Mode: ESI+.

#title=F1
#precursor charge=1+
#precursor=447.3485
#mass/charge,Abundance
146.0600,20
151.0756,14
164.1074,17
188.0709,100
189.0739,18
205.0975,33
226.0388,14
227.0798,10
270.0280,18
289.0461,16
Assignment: Ion formula probably C28H47O4+. A better scan would help confirm this. Much of the strong signal is not assigned to this ion. Retention 56 s.

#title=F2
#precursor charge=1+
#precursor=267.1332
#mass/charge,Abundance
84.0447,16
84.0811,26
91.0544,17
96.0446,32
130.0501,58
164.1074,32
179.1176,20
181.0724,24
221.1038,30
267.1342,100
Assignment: C13H19N2O4+; most likely C13H18N2O4 as [M+H]+. No structure assigned. Class: Carboxylic acids and derivatives. Confidence 0.74. Retention 55 s.
Peaks: 84.0447 C4H6NO+ | 84.0811 C5H10N+ | 91.0544 C7H7+ | 96.0446 C5H6NO+ | 130.0501 C5H8NO3+ | 164.1074 C10H14NO+ | 179.1176 C10H15N2O+ | 267.1342 C13H19N2O4+ (precursor)

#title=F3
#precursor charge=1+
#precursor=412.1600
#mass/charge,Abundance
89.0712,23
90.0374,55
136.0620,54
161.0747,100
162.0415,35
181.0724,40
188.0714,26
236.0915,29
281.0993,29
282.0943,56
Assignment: Fragments with one fitting formula: 136.0620 C5H6N5+, 89.0712 C3H9N2O+. Retention 56 s.

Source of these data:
Organism or sample type: Homo sapiens
Mass spectrometer: Q Exactive
Preparation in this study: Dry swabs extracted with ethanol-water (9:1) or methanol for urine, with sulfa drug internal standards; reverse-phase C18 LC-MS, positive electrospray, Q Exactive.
Sample metadata: extract: methanol; clinical group: healthy; material: urine; method: C18 positive ESI, Q Exactive
Dataset: Amerindians UrbanizationGradient
